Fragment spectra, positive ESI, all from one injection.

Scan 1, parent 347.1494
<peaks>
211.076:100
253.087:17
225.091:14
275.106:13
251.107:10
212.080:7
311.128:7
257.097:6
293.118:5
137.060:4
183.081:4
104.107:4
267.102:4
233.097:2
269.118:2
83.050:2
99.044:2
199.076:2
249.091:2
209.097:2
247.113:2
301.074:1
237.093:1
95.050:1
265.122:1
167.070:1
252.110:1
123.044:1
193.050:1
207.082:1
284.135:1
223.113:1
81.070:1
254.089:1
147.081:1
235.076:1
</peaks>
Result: [M+H]+ of C19H22O6; a weak lead is Oc1ccc2cc1-c1cc(ccc1O)CC(O)C(O)CC(O)C(O)C2 or something close to it. Estimated probability 0.50. Observed at 2.5 min.
Possible structures for C19H22O6 [M+H]+ (probability): Oc1ccc2cc1-c1cc(ccc1O)CC(O)C(O)CC(O)C(O)C2 35%; Oc1ccc2cc1-c1cc(ccc1O)CC(O)C(O)C(O)CC(O)C2 11%; something else 54%
Assigned peaks: m/z 137.060 C8H9O2+; m/z 183.081 C13H11O+; m/z 211.076 C14H11O2+; m/z 225.091 C15H13O2+; m/z 251.107 C17H15O2+; m/z 253.087 C16H13O3+; m/z 257.097 C19H13O+; m/z 275.106 C19H15O2+; m/z 293.118 C19H17O3+; m/z 311.128 C19H19O4+

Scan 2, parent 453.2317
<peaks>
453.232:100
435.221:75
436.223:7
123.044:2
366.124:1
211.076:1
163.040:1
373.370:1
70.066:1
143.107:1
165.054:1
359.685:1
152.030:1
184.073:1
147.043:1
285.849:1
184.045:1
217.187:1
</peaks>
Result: C19H34N4NaO7+; most likely C19H34N4O7 as [M+Na]+. No structure assigned. Another ion of the same compound would help confirm this. Estimated probability 0.79. Observed at 2.5 min.
Assigned peaks: m/z 435.221 C19H32N4NaO6+; m/z 453.232 C19H34N4NaO7+ (precursor)

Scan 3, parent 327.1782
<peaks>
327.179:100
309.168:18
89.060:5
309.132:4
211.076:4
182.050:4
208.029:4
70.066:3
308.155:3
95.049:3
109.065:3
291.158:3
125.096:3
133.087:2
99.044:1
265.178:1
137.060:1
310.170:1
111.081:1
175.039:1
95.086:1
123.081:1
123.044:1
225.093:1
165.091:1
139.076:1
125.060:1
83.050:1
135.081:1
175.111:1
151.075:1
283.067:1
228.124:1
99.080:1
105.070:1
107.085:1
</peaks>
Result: Losses from the precursor: H2O to 309.168, 2 H2O to 291.158. Small ions: 111.081 C7H11O+, 109.065 C7H9O+, 99.044 C5H7O2+, 95.086 C7H11+, 95.049 C6H7O+, 89.060 C4H9O2+, 70.066 C4H8N+. Possible markers: 89.060 (polyethylene glycol unit), 70.066 (proline immonium). Observed at 2.5 min.

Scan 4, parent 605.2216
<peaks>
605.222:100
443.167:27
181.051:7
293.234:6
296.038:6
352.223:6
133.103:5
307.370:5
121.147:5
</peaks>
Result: Tentative composition C28H38NaO13+. Estimated probability 0.51. Observed at 2.5 min.
Assigned peaks: m/z 181.051 C9H9O4+; m/z 296.038 C9H12O11+•; m/z 443.167 C22H28NaO8+; m/z 605.222 C28H38NaO13+ (precursor)

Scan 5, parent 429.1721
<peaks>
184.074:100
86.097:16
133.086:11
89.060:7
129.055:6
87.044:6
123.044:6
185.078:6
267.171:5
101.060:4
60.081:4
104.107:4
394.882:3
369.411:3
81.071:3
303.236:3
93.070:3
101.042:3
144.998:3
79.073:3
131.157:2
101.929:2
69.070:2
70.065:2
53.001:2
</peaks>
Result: Small ions: 129.055 C6H9O3+, 89.060 C4H9O2+, 87.044 C4H7O2+, 86.097 C5H12N+. Observed at 2.5 min.

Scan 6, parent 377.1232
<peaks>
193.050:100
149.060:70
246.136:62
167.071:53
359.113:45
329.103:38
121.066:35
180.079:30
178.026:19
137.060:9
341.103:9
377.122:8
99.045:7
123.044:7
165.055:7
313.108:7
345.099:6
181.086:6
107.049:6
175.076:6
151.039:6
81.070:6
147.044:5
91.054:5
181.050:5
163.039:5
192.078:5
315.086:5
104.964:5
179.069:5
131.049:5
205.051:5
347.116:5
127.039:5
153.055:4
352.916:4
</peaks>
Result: C19H21O8+; most likely C19H20O8 as [M+H]+. No structure assigned. Estimated probability 0.82. Observed at 2.5 min.
Assigned peaks: m/z 81.070 C6H9+; m/z 91.054 C7H7+; m/z 99.045 C5H7O2+; m/z 107.049 C7H7O+; m/z 121.066 C8H9O+; m/z 123.044 C7H7O2+; m/z 127.039 C6H7O3+; m/z 131.049 C9H7O+; m/z 137.060 C8H9O2+; m/z 147.044 C9H7O2+; m/z 149.060 C9H9O2+; m/z 151.039 C8H7O3+; m/z 153.055 C8H9O3+; m/z 163.039 C9H7O3+; m/z 165.055 C9H9O3+; m/z 167.071 C9H11O3+; m/z 175.076 C11H11O2+; m/z 178.026 C9H6O4+•; m/z 180.079 C10H12O3+•; m/z 181.050 C9H9O4+; m/z 181.086 C10H13O3+; m/z 193.050 C10H9O4+; m/z 205.051 C11H9O4+; m/z 313.108 C18H17O5+; m/z 315.086 C17H15O6+; m/z 329.103 C18H17O6+; m/z 341.103 C19H17O6+; m/z 345.099 C18H17O7+; m/z 359.113 C19H19O7+; m/z 377.122 C19H21O8+ (precursor)

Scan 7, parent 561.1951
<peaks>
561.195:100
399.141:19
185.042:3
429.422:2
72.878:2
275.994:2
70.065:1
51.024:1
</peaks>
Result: Tentative composition C26H34NaO12+. Estimated probability 0.87. Observed at 2.5 min.
Possible structures for C26H34O12 [M+Na]+ (probability): Diosbulbinoside F, COC(=O)C1CC(O)CC2C1=C(OC1OC(CO)C(O)C(O)C1O)CC1C(=O)OC(c3ccoc3)CC12C 20%; borapetoside A, CC12CC(c3ccoc3)OC(=O)C1CC1OC(=O)C3(O)C(OC4OC(CO)C(O)C(O)C4O)CCC2C13C 3%; something else 77%
Assigned peaks: m/z 185.042 C6H10NaO5+; m/z 399.141 C20H24NaO7+; m/z 561.195 C26H34NaO12+ (precursor)

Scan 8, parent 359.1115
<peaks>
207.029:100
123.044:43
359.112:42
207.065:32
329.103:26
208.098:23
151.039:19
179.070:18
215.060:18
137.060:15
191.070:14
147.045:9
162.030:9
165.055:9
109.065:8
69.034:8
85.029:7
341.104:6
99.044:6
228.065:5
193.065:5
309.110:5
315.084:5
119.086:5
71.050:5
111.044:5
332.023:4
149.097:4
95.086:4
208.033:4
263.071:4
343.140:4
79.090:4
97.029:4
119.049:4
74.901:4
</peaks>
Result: Tentative composition C19H19O7+. Estimated probability 0.51. Observed at 2.5 min.
Assigned peaks: m/z 69.034 C4H5O+; m/z 71.050 C4H7O+; m/z 85.029 C4H5O2+; m/z 95.086 C7H11+; m/z 99.044 C5H7O2+; m/z 109.065 C7H9O+; m/z 111.044 C6H7O2+; m/z 119.086 C9H11+; m/z 123.044 C7H7O2+; m/z 137.060 C8H9O2+; m/z 147.045 C9H7O2+; m/z 151.039 C8H7O3+; m/z 165.055 C9H9O3+; m/z 179.070 C10H11O3+; m/z 191.070 C11H11O3+; m/z 193.065 C14H9O+; m/z 207.029 C10H7O5+; m/z 207.065 C11H11O4+; m/z 263.071 C17H11O3+; m/z 329.103 C18H17O6+; m/z 341.104 C19H17O6+; m/z 359.112 C19H19O7+ (precursor)

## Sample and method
Instrument: Q Exactive
Sample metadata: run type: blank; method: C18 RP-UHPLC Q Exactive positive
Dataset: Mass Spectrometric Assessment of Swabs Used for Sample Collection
